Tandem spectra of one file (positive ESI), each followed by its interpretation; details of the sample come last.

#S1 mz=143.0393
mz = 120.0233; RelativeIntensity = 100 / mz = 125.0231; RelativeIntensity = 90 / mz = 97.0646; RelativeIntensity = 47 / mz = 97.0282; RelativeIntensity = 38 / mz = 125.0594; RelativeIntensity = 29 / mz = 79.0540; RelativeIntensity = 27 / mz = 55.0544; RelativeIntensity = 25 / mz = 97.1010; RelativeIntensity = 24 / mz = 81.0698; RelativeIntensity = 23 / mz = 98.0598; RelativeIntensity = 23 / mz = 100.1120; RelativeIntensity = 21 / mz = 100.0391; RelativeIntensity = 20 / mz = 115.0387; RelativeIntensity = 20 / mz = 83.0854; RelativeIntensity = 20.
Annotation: Low-mass fragments fit 98.0598 C5H8NO+, 97.0646 C6H9O+, 81.0698 C6H9+, 79.0540 C6H7+. Formula: undetermined. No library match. It comes off at 163 s.

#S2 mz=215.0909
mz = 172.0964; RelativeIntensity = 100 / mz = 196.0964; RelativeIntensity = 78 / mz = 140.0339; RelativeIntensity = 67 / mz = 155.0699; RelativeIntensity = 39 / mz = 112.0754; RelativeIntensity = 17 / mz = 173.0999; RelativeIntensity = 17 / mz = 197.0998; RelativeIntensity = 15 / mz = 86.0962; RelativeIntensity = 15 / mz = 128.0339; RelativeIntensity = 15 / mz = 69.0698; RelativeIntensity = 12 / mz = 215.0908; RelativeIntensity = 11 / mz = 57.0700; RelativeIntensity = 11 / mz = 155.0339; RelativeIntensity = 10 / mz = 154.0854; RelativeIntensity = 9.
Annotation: Neutral losses: C2H4O2 to 155.0699. Low-mass fragments fit 155.0699 C8H11O3+, 155.0339 C7H7O4+, 140.0339 C6H6NO3+, 112.0754 C6H10NO+, 69.0698 C5H9+, 57.0700 C4H9+. Formula: undetermined. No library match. It comes off at 155 s.

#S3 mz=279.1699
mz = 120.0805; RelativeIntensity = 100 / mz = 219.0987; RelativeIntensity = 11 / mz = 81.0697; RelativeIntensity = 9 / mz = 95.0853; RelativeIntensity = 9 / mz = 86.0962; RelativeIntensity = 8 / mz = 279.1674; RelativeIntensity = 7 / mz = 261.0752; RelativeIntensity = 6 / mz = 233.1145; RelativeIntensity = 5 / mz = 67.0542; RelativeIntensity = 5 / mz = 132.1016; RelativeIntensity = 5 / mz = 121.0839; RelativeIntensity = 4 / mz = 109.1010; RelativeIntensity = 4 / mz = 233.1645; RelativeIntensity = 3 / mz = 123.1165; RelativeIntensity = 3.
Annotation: Tentatively Phenylalanylisoleucine, CCC(C)C(NC(=O)C(N)Cc1ccccc1)C(=O)O or a related isomer (C15H22N2O3, [M+H]+). Class: Carboxylic acids and derivatives. It comes off at 161 s.
Chance of each structure for C15H22N2O3 [M+H]+: 14% Phenylalanylisoleucine, CCC(C)C(NC(=O)C(N)Cc1ccccc1)C(=O)O; 14% H-Phe-Leu-OH, CC(C)CC(NC(=O)C(N)Cc1ccccc1)C(=O)O; 72% other
Peak formulas, by exact mass: m/z 279.1674 precursor; m/z 132.1016 C6H14NO2+ (loss of C9H9NO); m/z 120.0805 C8H10N+ (loss of C7H13NO3); m/z 109.1010 C8H13+ (loss of C7H10N2O3); m/z 95.0853 C7H11+ (loss of C8H12N2O3); m/z 86.0962 C5H12N+ (loss of C10H11NO3); m/z 81.0697 C6H9+ (loss of C9H14N2O3); m/z 67.0542 C5H7+

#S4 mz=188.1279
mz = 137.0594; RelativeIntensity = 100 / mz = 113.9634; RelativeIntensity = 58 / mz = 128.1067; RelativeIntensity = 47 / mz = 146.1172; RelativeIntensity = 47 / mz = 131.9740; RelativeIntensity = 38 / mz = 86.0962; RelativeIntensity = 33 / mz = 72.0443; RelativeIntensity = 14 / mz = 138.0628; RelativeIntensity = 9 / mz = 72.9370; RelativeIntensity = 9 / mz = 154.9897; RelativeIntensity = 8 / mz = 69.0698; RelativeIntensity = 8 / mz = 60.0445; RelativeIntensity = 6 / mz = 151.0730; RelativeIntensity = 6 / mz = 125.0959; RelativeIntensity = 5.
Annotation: Likely formula C9H17NO3 ([M+H]+, ion C9H18NO3+). Much of the strong signal is not assigned to this ion. It comes off at 159 s.

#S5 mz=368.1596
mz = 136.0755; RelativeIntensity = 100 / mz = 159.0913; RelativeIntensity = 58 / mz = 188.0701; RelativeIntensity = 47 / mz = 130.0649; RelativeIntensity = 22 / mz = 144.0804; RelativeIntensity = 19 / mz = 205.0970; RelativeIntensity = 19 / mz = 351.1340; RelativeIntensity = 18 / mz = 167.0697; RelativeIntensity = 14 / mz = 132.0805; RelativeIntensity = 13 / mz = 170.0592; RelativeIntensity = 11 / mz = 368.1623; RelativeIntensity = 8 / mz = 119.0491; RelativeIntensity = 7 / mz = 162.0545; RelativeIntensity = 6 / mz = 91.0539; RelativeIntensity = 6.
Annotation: Tentatively Tryptophyltyrosine, NC(Cc1c[nH]c2ccccc12)C(=O)NC(Cc1ccc(O)cc1)C(=O)O or a related isomer (C20H21N3O4, [M+H]+). Class: Carboxylic acids and derivatives. It comes off at 167 s.
Chance of each structure for C20H21N3O4 [M+H]+: 66% Tryptophyltyrosine, NC(Cc1c[nH]c2ccccc12)C(=O)NC(Cc1ccc(O)cc1)C(=O)O; 4% YW dipeptide, NC(Cc1ccc(O)cc1)C(=O)NC(Cc1c[nH]c2ccccc12)C(=O)O; 30% other
Peak formulas, by exact mass: m/z 368.1623 precursor; m/z 351.1340 C20H19N2O4+ (loss of NH3); m/z 205.0970 C11H13N2O2+ (loss of C9H9NO2); m/z 188.0701 C11H10NO2+ (loss of C9H12N2O2); m/z 170.0592 C11H8NO+ (loss of C9H14N2O3); m/z 167.0697 C9H11O3+; m/z 162.0545 C9H8NO2+; m/z 159.0913 C10H11N2+; m/z 144.0804 C10H10N+; m/z 136.0755 C8H10NO+; m/z 132.0805 C9H10N+; m/z 130.0649 C9H8N+; m/z 119.0491 C8H7O+; m/z 91.0539 C7H7+

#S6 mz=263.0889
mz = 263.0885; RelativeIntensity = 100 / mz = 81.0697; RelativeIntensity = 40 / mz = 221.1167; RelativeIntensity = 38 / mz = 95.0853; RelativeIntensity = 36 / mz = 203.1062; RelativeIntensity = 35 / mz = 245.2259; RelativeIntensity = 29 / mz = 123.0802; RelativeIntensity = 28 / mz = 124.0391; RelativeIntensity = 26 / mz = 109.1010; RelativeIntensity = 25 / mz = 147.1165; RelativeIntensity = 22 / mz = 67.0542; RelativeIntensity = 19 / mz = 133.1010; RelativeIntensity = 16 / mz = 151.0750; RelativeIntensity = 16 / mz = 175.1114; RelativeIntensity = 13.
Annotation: Likely formula C12H16O5 ([M+Na]+, ion C12H16NaO5+). This scan alone may not settle the call. It comes off at 161 s.
Peak formulas, by exact mass: m/z 263.0885 precursor; m/z 151.0750 C9H11O2+ (loss of C3H5NaO3); m/z 133.1010 C10H13+ (loss of C2H3NaO5); m/z 123.0802 C8H11O+ (loss of C4H5NaO4); m/z 109.1010 C8H13+ (loss of C4H3NaO5); m/z 95.0853 C7H11+ (loss of C5H5NaO5); m/z 81.0697 C6H9+ (loss of C6H7NaO5); m/z 67.0542 C5H7+ (loss of C7H9NaO5)

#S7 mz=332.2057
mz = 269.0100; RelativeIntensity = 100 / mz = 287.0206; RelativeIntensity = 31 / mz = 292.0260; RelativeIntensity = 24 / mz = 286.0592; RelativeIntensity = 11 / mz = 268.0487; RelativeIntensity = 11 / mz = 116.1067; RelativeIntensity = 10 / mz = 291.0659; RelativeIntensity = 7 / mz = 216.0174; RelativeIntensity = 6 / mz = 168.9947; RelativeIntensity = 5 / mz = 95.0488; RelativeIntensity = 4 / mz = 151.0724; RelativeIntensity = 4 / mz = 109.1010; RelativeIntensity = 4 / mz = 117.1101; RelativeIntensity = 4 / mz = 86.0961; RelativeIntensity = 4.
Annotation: Best ion formula, uncertain: C16H30NO6+. This scan alone may not settle the call. Much of the strong signal is not assigned to this ion. It comes off at 161 s.

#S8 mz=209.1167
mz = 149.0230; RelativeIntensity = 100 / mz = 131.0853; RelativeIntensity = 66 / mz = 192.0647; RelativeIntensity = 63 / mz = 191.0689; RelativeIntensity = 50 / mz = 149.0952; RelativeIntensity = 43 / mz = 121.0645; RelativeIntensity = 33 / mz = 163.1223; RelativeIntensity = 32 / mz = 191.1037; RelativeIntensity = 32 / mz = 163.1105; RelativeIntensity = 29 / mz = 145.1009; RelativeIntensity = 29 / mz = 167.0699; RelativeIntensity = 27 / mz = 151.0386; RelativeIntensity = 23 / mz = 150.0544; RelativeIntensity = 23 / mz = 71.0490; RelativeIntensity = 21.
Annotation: Neutral losses: C3H6 to 167.0699, CH2O2 to 163.1105, C2H4O2 to 149.0952, CH2O2 + H2O to 145.1009. Low-mass fragments fit 163.1223 C10H15N2+, 145.1009 C11H13+, 131.0853 C10H11+, 121.0645 C8H9O+, 71.0490 C4H7O+. Formula: undetermined. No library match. It comes off at 154 s.

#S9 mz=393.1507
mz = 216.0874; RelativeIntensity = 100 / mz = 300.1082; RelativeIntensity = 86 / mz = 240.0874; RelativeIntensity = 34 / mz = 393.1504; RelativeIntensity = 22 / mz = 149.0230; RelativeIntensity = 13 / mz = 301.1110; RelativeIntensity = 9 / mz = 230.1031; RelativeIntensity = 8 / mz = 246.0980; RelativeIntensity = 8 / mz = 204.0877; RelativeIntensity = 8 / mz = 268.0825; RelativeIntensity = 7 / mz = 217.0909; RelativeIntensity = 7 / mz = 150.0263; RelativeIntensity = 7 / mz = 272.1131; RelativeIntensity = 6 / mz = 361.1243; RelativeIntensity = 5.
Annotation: [M+H]+ of C16H20N6O6; best candidate, uncertain: COC(=O)NC(C(=O)OC)C(O)Cc1c(C)nc2n(C)c3nc[nH]c3c(=O)n12. Class: Carboxylic acids and derivatives. It comes off at 157 s.
Chance of each structure for C16H20N6O6 [M+H]+: 67% COC(=O)NC(C(=O)OC)C(O)Cc1c(C)nc2n(C)c3nc[nH]c3c(=O)n12; 3% COC(=O)NC(CC(O)c1c(C)nc2n(C)c3nc[nH]c3c(=O)n12)C(=O)OC (in silico); 30% other
Peak formulas, by exact mass: m/z 393.1504 precursor; m/z 361.1243 C15H17N6O5+ (loss of CH4O); m/z 300.1082 C14H14N5O3+ (loss of C2H7NO3); m/z 268.0825 C13H10N5O2+ (loss of C3H11NO4); m/z 246.0980 C11H12N5O2+ (loss of C5H9NO4); m/z 240.0874 C12H10N5O+ (loss of C4H11NO5); m/z 230.1031 C11H12N5O+ (loss of C5H9NO5); m/z 216.0874 C10H10N5O+ (loss of C6H11NO5); m/z 204.0877 C9H10N5O+ (loss of C7H11NO5); m/z 149.0230 C8H5O3+

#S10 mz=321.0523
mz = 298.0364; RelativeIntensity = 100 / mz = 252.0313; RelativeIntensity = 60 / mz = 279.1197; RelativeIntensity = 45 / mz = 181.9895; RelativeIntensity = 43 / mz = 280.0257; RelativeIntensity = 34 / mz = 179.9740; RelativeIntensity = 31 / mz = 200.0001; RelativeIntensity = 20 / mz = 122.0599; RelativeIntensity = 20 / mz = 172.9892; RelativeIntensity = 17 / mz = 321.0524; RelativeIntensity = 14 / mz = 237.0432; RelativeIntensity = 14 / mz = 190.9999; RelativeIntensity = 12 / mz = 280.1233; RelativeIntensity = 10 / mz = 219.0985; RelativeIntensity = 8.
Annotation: Probably not a sample metabolite as such: iron adduct ion, FeC13H17N2O4+. It comes off at 163 s.

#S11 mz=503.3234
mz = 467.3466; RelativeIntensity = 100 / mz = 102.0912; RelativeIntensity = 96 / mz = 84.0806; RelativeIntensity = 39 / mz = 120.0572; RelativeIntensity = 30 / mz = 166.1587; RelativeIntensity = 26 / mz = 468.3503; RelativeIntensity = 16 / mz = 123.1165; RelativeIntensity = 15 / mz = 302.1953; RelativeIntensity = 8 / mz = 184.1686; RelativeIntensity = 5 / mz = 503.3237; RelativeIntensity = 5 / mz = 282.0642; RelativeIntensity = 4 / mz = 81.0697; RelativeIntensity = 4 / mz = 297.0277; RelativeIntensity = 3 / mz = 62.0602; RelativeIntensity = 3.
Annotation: Neutral losses: HCl to 467.3466. Low-mass fragments fit 166.1587 C11H20N+, 123.1165 C9H15+, 102.0912 C5H12NO+, 84.0806 C5H10N+. Formula: undetermined. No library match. It comes off at 166 s.

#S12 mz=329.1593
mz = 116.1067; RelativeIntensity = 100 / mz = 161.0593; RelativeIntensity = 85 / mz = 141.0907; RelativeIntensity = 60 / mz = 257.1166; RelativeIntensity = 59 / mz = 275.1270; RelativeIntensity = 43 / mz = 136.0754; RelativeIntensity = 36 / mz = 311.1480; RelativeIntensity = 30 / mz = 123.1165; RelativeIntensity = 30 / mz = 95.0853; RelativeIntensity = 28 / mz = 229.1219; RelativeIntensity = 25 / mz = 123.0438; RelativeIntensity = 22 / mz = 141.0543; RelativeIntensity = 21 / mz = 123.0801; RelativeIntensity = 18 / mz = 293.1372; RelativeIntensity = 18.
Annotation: Neutral losses: H2O to 311.1480, 2 H2O to 293.1372, 3 H2O to 275.1270. Low-mass fragments fit 141.0907 C8H13O2+, 141.0543 C7H9O3+, 136.0754 C8H10NO+, 123.1165 C9H15+, 123.0801 C8H11O+, 123.0438 C7H7O2+, 116.1067 C6H14NO+, 95.0853 C7H11+. Formula: undetermined. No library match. It comes off at 162 s.

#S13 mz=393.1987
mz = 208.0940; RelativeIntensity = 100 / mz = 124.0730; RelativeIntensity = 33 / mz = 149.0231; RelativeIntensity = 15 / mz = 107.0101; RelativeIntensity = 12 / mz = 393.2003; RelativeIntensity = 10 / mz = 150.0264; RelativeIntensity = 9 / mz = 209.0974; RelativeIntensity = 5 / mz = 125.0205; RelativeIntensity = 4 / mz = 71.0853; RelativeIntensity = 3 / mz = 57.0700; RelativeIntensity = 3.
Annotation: Best ion formula, uncertain: C18H30N2NaO6+. It comes off at 170 s.
Peak formulas, by exact mass: m/z 393.2003 precursor; m/z 208.0940 C9H15NNaO3+ (loss of C9H15NO3); m/z 149.0231 C8H5O3+; m/z 125.0205 C4H6NaO3+; m/z 124.0730 C5H11NNaO+; m/z 107.0101 C4H4NaO2+

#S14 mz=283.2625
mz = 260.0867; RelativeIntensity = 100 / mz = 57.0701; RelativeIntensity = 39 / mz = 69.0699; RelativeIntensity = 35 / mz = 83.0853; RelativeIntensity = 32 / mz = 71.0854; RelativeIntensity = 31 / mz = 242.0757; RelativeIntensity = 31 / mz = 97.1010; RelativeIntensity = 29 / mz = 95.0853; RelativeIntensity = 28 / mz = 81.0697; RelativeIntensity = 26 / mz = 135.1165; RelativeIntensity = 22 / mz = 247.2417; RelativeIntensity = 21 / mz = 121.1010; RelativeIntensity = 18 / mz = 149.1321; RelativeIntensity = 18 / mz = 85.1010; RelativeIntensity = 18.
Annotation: The ion is C18H35O2+. Class: Fatty Acyls. It comes off at 167 s.
Peak formulas, by exact mass: m/z 247.2417 C18H31+ (loss of 2 H2O); m/z 149.1321 C11H17+ (loss of C7H18O2); m/z 135.1165 C10H15+ (loss of C8H20O2); m/z 97.1010 C7H13+ (loss of C11H22O2); m/z 95.0853 C7H11+ (loss of C11H24O2); m/z 85.1010 C6H13+ (loss of C12H22O2); m/z 83.0853 C6H11+; m/z 81.0697 C6H9+; m/z 71.0854 C5H11+; m/z 69.0699 C5H9+; m/z 57.0701 C4H9+

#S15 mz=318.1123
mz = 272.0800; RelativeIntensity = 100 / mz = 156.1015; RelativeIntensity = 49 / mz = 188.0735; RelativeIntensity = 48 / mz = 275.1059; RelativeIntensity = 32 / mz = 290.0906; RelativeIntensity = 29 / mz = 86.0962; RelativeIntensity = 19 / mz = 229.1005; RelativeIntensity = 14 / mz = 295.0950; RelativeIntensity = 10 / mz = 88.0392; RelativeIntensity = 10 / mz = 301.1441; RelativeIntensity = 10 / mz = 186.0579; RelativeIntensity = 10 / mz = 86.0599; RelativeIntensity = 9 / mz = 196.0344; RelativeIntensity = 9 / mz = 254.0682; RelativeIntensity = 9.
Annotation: Probably not a sample metabolite as such: iron adduct ion, FeC13H26O5+. It comes off at 170 s.

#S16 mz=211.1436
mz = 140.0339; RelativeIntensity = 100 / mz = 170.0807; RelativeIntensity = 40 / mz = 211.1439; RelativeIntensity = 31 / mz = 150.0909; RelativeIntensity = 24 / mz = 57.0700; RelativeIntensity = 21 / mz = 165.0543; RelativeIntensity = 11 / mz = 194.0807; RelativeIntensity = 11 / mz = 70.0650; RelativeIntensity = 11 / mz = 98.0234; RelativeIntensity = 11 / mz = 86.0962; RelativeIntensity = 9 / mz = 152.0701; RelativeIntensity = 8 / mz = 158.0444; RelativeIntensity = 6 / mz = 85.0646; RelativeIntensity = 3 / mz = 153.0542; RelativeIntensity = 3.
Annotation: Likely formula C11H18N2O2 ([M+H]+, ion C11H19N2O2+). Much of the strong signal is not assigned to this ion. It comes off at 168 s.

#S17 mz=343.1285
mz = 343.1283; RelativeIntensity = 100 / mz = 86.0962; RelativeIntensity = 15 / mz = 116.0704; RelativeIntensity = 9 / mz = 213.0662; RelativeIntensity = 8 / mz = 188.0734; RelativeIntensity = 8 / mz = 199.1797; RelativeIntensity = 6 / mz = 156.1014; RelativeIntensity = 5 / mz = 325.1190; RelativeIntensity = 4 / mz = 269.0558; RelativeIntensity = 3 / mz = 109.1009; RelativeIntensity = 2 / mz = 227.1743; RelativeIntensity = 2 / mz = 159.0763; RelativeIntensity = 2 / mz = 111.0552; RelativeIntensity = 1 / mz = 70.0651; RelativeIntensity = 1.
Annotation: Best ion formula, uncertain: C18H19N2O5+. This scan alone may not settle the call. It comes off at 158 s.
Peak formulas, by exact mass: m/z 343.1283 precursor; m/z 269.0558 C14H9N2O4+ (loss of C4H10O); m/z 213.0662 C12H9N2O2+ (loss of C6H10O3); m/z 159.0763 C6H11N2O3+ (loss of C12H8O2); m/z 156.1014 C8H14NO2+ (loss of C10H5NO3); m/z 116.0704 C5H10NO2+; m/z 111.0552 C5H7N2O+; m/z 109.1009 C8H13+; m/z 86.0962 C5H12N+; m/z 70.0651 C4H8N+

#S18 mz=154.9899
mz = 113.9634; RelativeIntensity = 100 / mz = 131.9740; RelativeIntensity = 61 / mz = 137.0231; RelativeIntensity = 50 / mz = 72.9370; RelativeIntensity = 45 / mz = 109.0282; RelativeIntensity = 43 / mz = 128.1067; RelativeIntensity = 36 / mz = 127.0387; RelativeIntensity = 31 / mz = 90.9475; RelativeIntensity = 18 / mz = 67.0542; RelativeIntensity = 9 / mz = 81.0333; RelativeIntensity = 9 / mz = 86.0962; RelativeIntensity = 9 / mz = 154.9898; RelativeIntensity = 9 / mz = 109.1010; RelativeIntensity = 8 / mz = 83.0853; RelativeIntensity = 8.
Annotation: Probably not a sample metabolite as such: iron adduct ion, FeC4H7N2O+. It comes off at 168 s.

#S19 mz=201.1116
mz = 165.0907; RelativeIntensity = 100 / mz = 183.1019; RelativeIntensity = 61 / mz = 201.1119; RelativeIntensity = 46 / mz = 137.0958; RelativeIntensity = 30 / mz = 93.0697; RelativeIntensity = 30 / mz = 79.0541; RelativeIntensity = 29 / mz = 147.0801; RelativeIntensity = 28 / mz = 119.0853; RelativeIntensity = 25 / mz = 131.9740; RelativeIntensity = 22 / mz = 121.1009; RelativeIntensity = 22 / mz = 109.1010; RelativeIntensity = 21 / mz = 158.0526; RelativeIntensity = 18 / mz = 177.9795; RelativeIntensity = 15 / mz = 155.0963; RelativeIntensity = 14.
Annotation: Likely formula C10H16O4 ([M+H]+, ion C10H17O4+). It comes off at 153 s.
Peak formulas, by exact mass: m/z 201.1119 precursor; m/z 183.1019 C10H15O3+ (loss of H2O); m/z 165.0907 C10H13O2+ (loss of 2 H2O); m/z 147.0801 C10H11O+ (loss of 3 H2O); m/z 137.0958 C9H13O+ (loss of CH2O2 + H2O); m/z 119.0853 C9H11+ (loss of CH6O4); m/z 109.1010 C8H13+ (loss of C2H4O4); m/z 93.0697 C7H9+ (loss of C3H8O4); m/z 79.0541 C6H7+ (loss of C4H10O4)

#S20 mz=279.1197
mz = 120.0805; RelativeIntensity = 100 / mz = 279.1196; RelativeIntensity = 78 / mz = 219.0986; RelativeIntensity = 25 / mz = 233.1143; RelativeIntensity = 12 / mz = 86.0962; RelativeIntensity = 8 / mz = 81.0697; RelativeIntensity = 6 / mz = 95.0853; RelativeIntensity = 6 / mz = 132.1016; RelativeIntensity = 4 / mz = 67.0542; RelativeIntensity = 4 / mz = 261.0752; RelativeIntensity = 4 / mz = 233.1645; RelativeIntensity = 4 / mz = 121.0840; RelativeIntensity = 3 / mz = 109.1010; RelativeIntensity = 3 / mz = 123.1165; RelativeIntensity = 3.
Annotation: Neutral losses: CH2O2 to 233.1143, C2H4O2 to 219.0986. Low-mass fragments fit 120.0805 C8H10N+, 95.0853 C7H11+, 86.0962 C5H12N+, 81.0697 C6H9+. Formula: undetermined. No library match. It comes off at 162 s.

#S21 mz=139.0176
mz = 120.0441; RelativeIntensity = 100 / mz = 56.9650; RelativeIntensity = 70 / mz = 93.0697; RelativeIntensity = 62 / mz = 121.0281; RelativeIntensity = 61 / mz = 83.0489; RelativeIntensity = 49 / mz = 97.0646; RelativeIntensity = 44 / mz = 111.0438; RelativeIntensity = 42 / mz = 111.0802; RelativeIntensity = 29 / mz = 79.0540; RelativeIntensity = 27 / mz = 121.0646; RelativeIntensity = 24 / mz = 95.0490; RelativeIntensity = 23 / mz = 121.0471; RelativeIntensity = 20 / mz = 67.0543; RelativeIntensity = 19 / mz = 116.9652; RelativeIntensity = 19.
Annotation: Formula: undetermined. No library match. It comes off at 156 s.

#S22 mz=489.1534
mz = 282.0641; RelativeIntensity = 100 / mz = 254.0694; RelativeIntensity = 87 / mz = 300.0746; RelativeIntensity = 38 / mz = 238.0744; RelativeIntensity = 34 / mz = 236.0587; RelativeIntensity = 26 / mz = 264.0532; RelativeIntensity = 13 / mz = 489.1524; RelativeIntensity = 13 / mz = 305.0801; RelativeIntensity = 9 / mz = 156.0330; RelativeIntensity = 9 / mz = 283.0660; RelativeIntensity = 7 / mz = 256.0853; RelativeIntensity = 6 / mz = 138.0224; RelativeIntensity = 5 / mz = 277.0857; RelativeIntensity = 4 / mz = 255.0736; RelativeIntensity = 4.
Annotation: Formula: undetermined. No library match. It comes off at 166 s.

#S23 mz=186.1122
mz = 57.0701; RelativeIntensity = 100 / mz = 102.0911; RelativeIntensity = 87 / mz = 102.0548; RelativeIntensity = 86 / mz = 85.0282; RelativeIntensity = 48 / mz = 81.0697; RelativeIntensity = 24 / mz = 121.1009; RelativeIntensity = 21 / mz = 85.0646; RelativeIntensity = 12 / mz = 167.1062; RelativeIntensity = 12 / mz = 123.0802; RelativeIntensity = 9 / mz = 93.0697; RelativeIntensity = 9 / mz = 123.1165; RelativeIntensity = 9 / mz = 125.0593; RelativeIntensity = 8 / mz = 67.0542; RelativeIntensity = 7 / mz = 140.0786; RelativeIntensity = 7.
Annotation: Likely formula C9H15NO3 ([M+H]+, ion C9H16NO3+). It comes off at 155 s.
Chance of each structure for C9H15NO3 [M+H]+: 7% CC(=O)CC(=O)NC(=O)CC(C)C (in silico); 6% 2-methyl-N-(3-oxobutanoyl)butanamide, CCC(C)C(=O)NC(=O)CC(C)=O; 4% N-(3-oxobutanoyl)pentanamide, CCCCC(=O)NC(=O)CC(C)=O; 83% other
Peak formulas, by exact mass: m/z 125.0593 C7H9O2+ (loss of C2H7NO); m/z 123.0802 C8H11O+ (loss of CH5NO2); m/z 102.0911 C5H12NO+ (loss of C4H4O2); m/z 102.0548 C4H8NO2+ (loss of C5H8O); m/z 93.0697 C7H9+ (loss of C2H7NO3); m/z 85.0646 C5H9O+ (loss of C4H7NO2); m/z 85.0282 C4H5O2+ (loss of C5H11NO); m/z 81.0697 C6H9+ (loss of C3H7NO3); m/z 67.0542 C5H7+ (loss of C4H9NO3); m/z 57.0701 C4H9+ (loss of C5H7NO3)

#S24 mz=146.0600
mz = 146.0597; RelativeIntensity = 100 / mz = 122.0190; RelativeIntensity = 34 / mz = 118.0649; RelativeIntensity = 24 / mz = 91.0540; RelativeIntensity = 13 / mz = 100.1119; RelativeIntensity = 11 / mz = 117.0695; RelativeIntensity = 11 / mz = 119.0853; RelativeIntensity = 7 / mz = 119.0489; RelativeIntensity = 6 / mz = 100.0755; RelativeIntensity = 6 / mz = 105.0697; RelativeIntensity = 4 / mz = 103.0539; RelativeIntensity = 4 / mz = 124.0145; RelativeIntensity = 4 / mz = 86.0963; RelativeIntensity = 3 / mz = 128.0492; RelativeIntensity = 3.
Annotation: Best ion formula, uncertain: C9H8NO+. It comes off at 156 s.

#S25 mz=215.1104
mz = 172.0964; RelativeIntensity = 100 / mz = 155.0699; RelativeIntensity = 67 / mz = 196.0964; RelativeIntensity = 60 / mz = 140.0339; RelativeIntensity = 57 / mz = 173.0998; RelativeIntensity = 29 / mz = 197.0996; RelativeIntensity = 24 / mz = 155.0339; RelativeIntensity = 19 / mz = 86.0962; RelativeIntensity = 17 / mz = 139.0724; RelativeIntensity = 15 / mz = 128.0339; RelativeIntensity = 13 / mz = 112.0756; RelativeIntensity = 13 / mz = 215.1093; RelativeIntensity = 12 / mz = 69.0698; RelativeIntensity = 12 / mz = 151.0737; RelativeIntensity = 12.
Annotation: Likely formula C10H15NO4 ([M+H]+, ion C10H16NO4+). The selected precursor is its M+1 isotope peak. It comes off at 154 s.

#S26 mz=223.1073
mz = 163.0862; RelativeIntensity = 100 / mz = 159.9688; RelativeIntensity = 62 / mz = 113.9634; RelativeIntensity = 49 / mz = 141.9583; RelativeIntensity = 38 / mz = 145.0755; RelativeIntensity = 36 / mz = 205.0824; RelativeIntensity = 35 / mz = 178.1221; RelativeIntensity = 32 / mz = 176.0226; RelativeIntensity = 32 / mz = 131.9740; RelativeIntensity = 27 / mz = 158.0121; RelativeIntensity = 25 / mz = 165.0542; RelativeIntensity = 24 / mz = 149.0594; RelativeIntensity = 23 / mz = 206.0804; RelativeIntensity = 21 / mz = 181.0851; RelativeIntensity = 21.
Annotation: Likely formula C11H14N2O3 ([M+H]+, ion C11H15N2O3+). It comes off at 171 s.

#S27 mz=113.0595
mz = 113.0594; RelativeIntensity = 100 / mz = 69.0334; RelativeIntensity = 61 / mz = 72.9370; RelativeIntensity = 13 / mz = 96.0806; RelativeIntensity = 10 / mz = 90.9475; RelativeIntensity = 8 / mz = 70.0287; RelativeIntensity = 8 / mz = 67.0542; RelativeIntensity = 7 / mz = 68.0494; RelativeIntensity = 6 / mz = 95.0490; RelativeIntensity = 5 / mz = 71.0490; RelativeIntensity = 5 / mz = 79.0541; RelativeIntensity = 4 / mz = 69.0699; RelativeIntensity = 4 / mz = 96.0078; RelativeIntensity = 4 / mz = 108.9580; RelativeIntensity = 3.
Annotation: [M+H-H2O]+ of C6H10O3; best candidate, uncertain: (Hydroxyethyl)methacrylate, C=C(C)C(=O)OCCO. It comes off at 158 s.
Chance of each structure for C6H10O3 [M+H-H2O]+: 64% (Hydroxyethyl)methacrylate, C=C(C)C(=O)OCCO; 36% other
Peak formulas, by exact mass: m/z 113.0594 precursor; m/z 95.0490 C6H7O+ (loss of H2O); m/z 71.0490 C4H7O+ (loss of C2H2O); m/z 69.0699 C5H9+ (loss of CO2); m/z 69.0334 C4H5O+ (loss of C2H4O); m/z 67.0542 C5H7+ (loss of CH2O2)

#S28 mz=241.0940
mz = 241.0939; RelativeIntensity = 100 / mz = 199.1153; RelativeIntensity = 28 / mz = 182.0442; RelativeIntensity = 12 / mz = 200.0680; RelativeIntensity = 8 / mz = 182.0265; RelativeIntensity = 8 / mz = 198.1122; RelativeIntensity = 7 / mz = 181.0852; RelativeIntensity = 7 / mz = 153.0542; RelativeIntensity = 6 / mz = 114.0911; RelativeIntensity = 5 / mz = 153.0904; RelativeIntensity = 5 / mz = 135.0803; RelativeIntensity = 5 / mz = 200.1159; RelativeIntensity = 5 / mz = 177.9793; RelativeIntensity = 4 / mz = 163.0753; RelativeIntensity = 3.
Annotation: Likely formula C12H14N2O2 ([M+Na]+, ion C12H14N2NaO2+). Class: Indoles and derivatives. Another ion of the same compound would help confirm this. It comes off at 154 s.
Peak formulas, by exact mass: m/z 241.0939 precursor; m/z 200.0680 C10H11NNaO2+ (loss of C2H3N); m/z 182.0442 C9H7N2NaO+•; m/z 181.0852 C11H12NNa+•; m/z 163.0753 C10H11O2+ (loss of C2H3N2Na); m/z 153.0904 C9H13O2+ (loss of C3HN2Na); m/z 153.0542 C9H8NNa+•; m/z 135.0803 C9H11O+ (loss of C3H3N2NaO); m/z 114.0911 C6H12NO+ (loss of C6H2NNaO)

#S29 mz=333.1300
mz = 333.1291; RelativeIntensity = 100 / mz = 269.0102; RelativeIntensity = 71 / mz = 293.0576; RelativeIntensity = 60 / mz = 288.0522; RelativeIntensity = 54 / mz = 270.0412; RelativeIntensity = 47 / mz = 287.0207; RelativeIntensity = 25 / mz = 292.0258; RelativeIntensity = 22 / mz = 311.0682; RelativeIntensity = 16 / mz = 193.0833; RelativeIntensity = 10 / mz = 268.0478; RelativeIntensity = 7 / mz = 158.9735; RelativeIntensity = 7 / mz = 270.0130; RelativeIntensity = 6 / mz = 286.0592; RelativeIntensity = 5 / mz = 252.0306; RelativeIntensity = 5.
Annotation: The ion is C16H22NaO6+. Another ion of the same compound would help confirm this. Much of the strong signal is not assigned to this ion. It comes off at 158 s.

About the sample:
Organism: Alternaria
Instrument: Q Exactive
Material: fungal culture extract
Time: 3 weeks
Method: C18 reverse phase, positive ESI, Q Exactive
Extract: ethyl acetate
Project: Chemical and Genetic Fungal Diversity
MassIVE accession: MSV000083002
